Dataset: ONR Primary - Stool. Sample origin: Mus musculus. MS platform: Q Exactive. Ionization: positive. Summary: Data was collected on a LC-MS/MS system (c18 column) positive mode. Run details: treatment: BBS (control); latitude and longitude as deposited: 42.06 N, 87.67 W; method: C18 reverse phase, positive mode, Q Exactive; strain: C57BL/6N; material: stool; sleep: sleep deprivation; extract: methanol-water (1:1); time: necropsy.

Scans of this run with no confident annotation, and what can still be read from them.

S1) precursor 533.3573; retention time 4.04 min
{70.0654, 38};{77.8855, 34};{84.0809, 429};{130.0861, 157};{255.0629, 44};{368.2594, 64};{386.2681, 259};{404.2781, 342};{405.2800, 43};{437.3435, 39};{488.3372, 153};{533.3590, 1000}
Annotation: Ion formula probably C30H49N2O6+.
Fragment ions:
  533.3590: precursor
  488.3372: C29H46NO5+ (CH3NO lost)
  404.2781: C24H38NO4+
  386.2681: C24H36NO3+
  368.2594: C24H34NO2+
  130.0861: C6H12NO2+
  84.0809: C5H10N+
  70.0654: C4H8N+

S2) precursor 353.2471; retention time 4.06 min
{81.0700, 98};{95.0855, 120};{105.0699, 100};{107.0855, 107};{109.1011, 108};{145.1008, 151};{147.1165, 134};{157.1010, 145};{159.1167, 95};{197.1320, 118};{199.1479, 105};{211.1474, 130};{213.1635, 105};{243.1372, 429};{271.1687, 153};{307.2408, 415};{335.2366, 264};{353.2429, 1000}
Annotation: Mass differences fit H2O to 335.2366, CH2O2 to 307.2408. Small ions: 159.1167 C12H15+, 157.1010 C12H13+, 147.1165 C11H15+, 145.1008 C11H13+, 109.1011 C8H13+, 107.0855 C8H11+, 105.0699 C8H9+, 95.0855 C7H11+, 81.0700 C6H9+. No formula scored well. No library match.

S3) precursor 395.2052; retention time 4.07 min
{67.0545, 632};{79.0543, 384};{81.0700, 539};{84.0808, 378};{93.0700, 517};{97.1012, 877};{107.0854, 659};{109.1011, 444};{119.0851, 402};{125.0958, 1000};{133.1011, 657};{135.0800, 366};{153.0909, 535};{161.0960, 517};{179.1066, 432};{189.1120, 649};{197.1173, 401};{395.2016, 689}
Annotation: Small ions: 135.0800 C9H11O+, 133.1011 C10H13+, 125.0958 C8H13O+, 119.0851 C9H11+, 109.1011 C8H13+, 107.0854 C8H11+, 97.1012 C7H13+, 93.0700 C7H9+, 84.0808 C5H10N+, 81.0700 C6H9+, 79.0543 C6H7+, 67.0545 C5H7+. Commonly read as 84.0808 (lysine or pipecolate immonium), though other structures fit. No formula scored well. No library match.

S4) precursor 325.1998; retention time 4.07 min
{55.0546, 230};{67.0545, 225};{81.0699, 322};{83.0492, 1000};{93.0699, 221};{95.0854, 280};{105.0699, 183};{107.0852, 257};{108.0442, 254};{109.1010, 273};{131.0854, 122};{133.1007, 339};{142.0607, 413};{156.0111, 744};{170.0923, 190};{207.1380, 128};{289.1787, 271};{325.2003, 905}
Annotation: The ion is C18H29O5+. A better scan would help confirm this.
Fragment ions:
  325.2003: precursor
  289.1787: C18H25O3+ (2 H2O lost)
  207.1380: C13H19O2+
  133.1007: C10H13+
  131.0854: C10H11+
  109.1010: C8H13+
  107.0852: C8H11+
  105.0699: C8H9+
  95.0854: C7H11+
  93.0699: C7H9+
  83.0492: C5H7O+
  81.0699: C6H9+
  67.0545: C5H7+
  55.0546: C4H7+

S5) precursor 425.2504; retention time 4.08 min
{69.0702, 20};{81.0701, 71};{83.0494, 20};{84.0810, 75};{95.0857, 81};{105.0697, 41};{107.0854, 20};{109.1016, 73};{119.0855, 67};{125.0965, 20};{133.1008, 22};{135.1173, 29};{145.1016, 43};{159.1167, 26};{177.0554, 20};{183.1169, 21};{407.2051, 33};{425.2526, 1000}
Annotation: Small ions: 159.1167 C12H15+, 145.1016 C11H13+, 135.1173 C10H15+, 133.1008 C10H13+, 125.0965 C8H13O+, 119.0855 C9H11+, 109.1016 C8H13+, 107.0854 C8H11+, 105.0697 C8H9+, 95.0857 C7H11+, 84.0810 C5H10N+, 83.0494 C5H7O+, 81.0701 C6H9+, 69.0702 C5H9+. Commonly read as 84.0810 (lysine or pipecolate immonium), though other structures fit. No formula scored well. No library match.

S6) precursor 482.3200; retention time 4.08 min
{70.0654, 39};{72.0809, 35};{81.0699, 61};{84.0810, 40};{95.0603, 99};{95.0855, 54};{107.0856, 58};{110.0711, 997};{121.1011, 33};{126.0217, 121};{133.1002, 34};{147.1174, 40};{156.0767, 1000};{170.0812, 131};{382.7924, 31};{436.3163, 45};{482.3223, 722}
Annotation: Small ions: 170.0812 C8H12NO3+, 156.0767 C6H10N3O2+, 110.0711 C5H8N3+, 107.0856 C8H11+, 95.0855 C7H11+, 95.0603 C5H7N2+, 81.0699 C6H9+. Commonly read as 110.0711 (histidine immonium), though other structures fit. Tentative formulas, best first: C25H44N3O6+, score 0.25. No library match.

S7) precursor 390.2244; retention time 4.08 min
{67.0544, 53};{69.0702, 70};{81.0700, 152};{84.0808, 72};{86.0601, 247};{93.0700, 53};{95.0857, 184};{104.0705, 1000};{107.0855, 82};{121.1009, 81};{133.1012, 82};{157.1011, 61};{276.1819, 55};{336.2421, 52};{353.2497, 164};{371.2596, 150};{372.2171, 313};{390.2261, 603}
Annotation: Ion formula probably C20H33NNaO5+. A better scan would help confirm this.
Fragment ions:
  390.2261: precursor
  157.1011: C12H13+
  133.1012: C10H13+
  121.1009: C9H13+
  107.0855: C8H11+
  104.0705: C4H10NO2+
  95.0857: C7H11+
  93.0700: C7H9+
  86.0601: C4H8NO+
  84.0808: C5H10N+
  81.0700: C6H9+
  69.0702: C5H9+
  67.0544: C5H7+

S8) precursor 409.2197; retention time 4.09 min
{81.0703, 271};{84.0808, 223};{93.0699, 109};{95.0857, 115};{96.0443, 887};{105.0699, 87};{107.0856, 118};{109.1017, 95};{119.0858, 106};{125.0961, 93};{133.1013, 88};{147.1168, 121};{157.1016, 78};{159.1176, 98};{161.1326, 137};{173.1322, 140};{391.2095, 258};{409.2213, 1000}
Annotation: Mass differences fit H2O to 391.2095. Small ions: 173.1322 C13H17+, 161.1326 C12H17+, 157.1016 C12H13+, 147.1168 C11H15+, 133.1013 C10H13+, 125.0961 C8H13O+, 119.0858 C9H11+, 109.1017 C8H13+, 107.0856 C8H11+, 105.0699 C8H9+, 96.0443 C5H6NO+, 95.0857 C7H11+, 93.0699 C7H9+, 84.0808 C5H10N+, 81.0703 C6H9+. Commonly read as 84.0808 (lysine or pipecolate immonium), though other structures fit. Tentative formulas, best first: C21H28F3N4O+, score 0.20. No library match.

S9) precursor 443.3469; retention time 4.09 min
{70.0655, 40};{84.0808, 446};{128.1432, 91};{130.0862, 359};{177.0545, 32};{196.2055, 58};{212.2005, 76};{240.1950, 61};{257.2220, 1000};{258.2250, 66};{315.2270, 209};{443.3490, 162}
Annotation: Ion formula probably C24H47N2O5+. A better scan would help confirm this.
Fragment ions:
  443.3490: precursor
  315.2270: C16H31N2O4+
  257.2220: C14H29N2O2+
  240.1950: C14H26NO2+
  212.2005: C13H26NO+
  196.2055: C13H26N+
  130.0862: C6H12NO2+
  128.1432: C8H18N+
  84.0808: C5H10N+
  70.0655: C4H8N+

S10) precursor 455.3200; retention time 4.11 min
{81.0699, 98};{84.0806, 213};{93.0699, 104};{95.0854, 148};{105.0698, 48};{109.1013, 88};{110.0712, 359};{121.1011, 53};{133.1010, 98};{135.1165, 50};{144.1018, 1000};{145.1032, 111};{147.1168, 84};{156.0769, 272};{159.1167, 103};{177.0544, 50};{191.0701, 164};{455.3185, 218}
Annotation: Small ions: 159.1167 C12H15+, 156.0769 C6H10N3O2+, 147.1168 C11H15+, 144.1018 C7H14NO2+, 135.1165 C10H15+, 133.1010 C10H13+, 121.1011 C9H13+, 110.0712 C5H8N3+, 109.1013 C8H13+, 95.0854 C7H11+, 93.0699 C7H9+, 84.0806 C5H10N+, 81.0699 C6H9+. Commonly read as 110.0712 (histidine immonium), 84.0806 (lysine or pipecolate immonium), though other structures fit. No formula scored well. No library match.

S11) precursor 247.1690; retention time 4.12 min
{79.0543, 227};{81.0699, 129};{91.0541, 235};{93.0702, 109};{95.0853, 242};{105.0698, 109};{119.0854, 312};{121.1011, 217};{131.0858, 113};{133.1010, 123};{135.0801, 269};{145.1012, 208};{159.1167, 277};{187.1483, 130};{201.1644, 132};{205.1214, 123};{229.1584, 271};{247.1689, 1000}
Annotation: Mass differences fit H2O to 229.1584, C3H6 to 205.1214, CH2O2 to 201.1644, C2H4O2 to 187.1483. Small ions: 159.1167 C12H15+, 145.1012 C11H13+, 135.0801 C9H11O+, 133.1010 C10H13+, 131.0858 C10H11+, 121.1011 C9H13+, 119.0854 C9H11+, 105.0698 C8H9+, 95.0853 C7H11+, 93.0702 C7H9+, 91.0541 C7H7+, 81.0699 C6H9+, 79.0543 C6H7+. Commonly read as 91.0541 (benzyl or tropylium), though other structures fit. No formula scored well. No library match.

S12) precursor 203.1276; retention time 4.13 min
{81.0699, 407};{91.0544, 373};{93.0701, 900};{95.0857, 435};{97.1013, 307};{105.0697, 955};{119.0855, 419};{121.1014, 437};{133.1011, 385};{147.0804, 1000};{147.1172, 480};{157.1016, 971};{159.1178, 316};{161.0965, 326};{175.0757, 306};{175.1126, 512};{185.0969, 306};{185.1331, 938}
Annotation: Likely formula C10H18O4 ([M+H]+, ion C10H19O4+).

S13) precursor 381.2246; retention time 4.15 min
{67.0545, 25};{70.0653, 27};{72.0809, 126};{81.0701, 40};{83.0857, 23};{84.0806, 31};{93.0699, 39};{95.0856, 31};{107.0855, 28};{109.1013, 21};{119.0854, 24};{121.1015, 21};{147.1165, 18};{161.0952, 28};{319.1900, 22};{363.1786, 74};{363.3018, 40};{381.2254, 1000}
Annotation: Small ions: 147.1165 C11H15+, 121.1015 C9H13+, 119.0854 C9H11+, 109.1013 C8H13+, 107.0855 C8H11+, 95.0856 C7H11+, 93.0699 C7H9+, 84.0806 C5H10N+, 83.0857 C6H11+, 81.0701 C6H9+, 72.0809 C4H10N+, 70.0653 C4H8N+, 67.0545 C5H7+. Commonly read as 84.0806 (lysine or pipecolate immonium), 70.0653 (proline immonium), though other structures fit. No formula scored well. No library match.

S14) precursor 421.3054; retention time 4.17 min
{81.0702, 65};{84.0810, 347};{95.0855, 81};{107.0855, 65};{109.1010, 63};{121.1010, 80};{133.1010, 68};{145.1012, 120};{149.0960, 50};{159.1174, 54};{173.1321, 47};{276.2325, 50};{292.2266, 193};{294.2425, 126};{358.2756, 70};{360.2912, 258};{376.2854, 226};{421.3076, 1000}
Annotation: Ion formula probably C24H41N2O4+.
Fragment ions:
  421.3076: precursor
  376.2854: C23H38NO3+ (CH3NO lost)
  294.2425: C18H32NO2+
  292.2266: C18H30NO2+
  276.2325: C18H30NO+
  173.1321: C13H17+
  159.1174: C12H15+
  149.0960: C10H13O+
  145.1012: C11H13+
  133.1010: C10H13+
  121.1010: C9H13+
  109.1010: C8H13+
  107.0855: C8H11+
  95.0855: C7H11+
  84.0810: C5H10N+
  81.0702: C6H9+

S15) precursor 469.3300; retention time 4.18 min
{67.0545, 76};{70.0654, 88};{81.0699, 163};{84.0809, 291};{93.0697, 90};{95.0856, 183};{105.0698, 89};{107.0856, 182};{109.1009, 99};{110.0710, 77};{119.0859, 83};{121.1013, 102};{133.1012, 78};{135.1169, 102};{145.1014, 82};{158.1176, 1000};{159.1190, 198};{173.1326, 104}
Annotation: Small ions: 173.1326 C13H17+, 158.1176 C8H16NO2+, 145.1014 C11H13+, 135.1169 C10H15+, 133.1012 C10H13+, 121.1013 C9H13+, 119.0859 C9H11+, 110.0710 C5H8N3+, 109.1009 C8H13+, 107.0856 C8H11+, 105.0698 C8H9+, 95.0856 C7H11+, 93.0697 C7H9+, 84.0809 C5H10N+, 81.0699 C6H9+, 70.0654 C4H8N+, 67.0545 C5H7+. Commonly read as 84.0809 (lysine or pipecolate immonium), though other structures fit. Tentative formulas, best first: C22H49N2O6S+, score 0.37. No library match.
